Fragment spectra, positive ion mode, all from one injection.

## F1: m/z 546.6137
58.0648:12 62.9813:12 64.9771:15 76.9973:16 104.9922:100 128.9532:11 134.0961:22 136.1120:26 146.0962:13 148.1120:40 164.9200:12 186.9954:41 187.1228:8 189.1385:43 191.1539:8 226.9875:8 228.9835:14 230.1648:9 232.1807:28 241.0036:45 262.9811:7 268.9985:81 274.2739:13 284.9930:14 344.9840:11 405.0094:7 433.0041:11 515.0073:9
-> Low-mass fragments fit 148.1120 C10H14N+, 146.0962 C10H12N+, 136.1120 C9H14N+, 134.0961 C9H12N+, 58.0648 C3H8N+. RT = 1306 s

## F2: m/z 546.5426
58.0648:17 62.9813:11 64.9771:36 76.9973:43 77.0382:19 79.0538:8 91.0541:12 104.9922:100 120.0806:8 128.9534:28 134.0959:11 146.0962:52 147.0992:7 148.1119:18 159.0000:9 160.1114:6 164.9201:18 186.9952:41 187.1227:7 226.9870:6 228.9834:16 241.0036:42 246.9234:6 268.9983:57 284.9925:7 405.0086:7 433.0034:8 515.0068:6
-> Low-mass fragments fit 148.1119 C10H14N+, 146.0962 C10H12N+, 120.0806 C8H10N+, 91.0541 C7H7+, 77.0382 C6H5+, 58.0648 C3H8N+. RT = 1308 s

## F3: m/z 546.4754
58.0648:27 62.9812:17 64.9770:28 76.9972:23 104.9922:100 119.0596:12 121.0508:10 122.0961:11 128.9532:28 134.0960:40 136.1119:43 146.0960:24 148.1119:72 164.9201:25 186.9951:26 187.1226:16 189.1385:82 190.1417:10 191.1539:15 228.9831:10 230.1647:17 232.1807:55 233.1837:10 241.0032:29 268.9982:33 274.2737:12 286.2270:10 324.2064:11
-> Low-mass fragments fit 148.1119 C10H14N+, 136.1119 C9H14N+, 122.0961 C8H12N+, 58.0648 C3H8N+. RT = 1310 s

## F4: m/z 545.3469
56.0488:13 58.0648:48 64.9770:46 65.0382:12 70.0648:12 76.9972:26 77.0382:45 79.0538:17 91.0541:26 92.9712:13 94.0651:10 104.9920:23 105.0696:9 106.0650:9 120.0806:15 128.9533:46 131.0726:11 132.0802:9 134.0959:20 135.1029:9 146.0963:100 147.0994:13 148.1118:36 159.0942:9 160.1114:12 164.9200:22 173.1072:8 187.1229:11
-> Low-mass fragments fit 173.1072 C11H13N2+, 148.1118 C10H14N+, 146.0963 C10H12N+, 120.0806 C8H10N+, 106.0650 C7H8N+, 105.0696 C8H9+, 94.0651 C6H8N+, 91.0541 C7H7+, 77.0382 C6H5+, 70.0648 C4H8N+, 65.0382 C5H5+, 58.0648 C3H8N+. RT = 1312 s

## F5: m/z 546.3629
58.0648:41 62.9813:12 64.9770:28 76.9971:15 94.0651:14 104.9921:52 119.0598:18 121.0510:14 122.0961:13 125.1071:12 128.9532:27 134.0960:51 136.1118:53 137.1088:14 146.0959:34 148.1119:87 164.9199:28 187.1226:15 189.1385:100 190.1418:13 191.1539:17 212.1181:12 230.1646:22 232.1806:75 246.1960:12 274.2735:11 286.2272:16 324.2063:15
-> Low-mass fragments fit 148.1119 C10H14N+, 136.1118 C9H14N+, 125.1071 C7H13N2+, 122.0961 C8H12N+, 94.0651 C6H8N+, 58.0648 C3H8N+. RT = 1312 s

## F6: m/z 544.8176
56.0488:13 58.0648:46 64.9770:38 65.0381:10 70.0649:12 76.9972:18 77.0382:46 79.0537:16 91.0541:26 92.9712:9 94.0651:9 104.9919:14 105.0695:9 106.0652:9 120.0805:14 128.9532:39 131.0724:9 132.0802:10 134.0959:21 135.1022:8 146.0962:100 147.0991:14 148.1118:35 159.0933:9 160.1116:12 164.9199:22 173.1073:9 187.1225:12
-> Low-mass fragments fit 173.1073 C11H13N2+, 148.1118 C10H14N+, 146.0962 C10H12N+, 120.0805 C8H10N+, 106.0652 C7H8N+, 105.0695 C8H9+, 94.0651 C6H8N+, 91.0541 C7H7+, 77.0382 C6H5+, 70.0649 C4H8N+, 58.0648 C3H8N+. RT = 1313 s

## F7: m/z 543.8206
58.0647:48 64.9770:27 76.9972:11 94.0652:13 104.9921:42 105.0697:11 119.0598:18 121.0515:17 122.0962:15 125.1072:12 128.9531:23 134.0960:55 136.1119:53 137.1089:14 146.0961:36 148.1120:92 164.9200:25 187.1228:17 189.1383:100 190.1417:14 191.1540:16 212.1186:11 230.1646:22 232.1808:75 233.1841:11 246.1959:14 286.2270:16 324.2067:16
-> Low-mass fragments fit 148.1120 C10H14N+, 146.0961 C10H12N+, 136.1119 C9H14N+, 125.1072 C7H13N2+, 122.0962 C8H12N+, 105.0697 C8H9+, 94.0652 C6H8N+, 58.0647 C3H8N+. RT = 1313 s

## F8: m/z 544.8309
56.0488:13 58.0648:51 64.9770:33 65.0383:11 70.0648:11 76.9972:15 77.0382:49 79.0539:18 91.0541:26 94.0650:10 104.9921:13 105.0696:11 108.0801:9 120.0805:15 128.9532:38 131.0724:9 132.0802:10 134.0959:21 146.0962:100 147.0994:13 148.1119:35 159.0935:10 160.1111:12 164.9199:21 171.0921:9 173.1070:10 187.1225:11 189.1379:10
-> Low-mass fragments fit 173.1070 C11H13N2+, 171.0921 C11H11N2+, 148.1119 C10H14N+, 146.0962 C10H12N+, 120.0805 C8H10N+, 105.0696 C8H9+, 94.0650 C6H8N+, 91.0541 C7H7+, 79.0539 C6H7+, 77.0382 C6H5+, 70.0648 C4H8N+, 65.0383 C5H5+, 58.0648 C3H8N+. RT = 1313 s

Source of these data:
Study organism: Water
Study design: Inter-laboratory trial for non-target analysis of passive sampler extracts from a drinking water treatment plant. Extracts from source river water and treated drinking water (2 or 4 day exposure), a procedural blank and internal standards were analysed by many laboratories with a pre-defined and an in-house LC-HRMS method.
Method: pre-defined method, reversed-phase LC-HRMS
Material: drinking water passive sampler extract
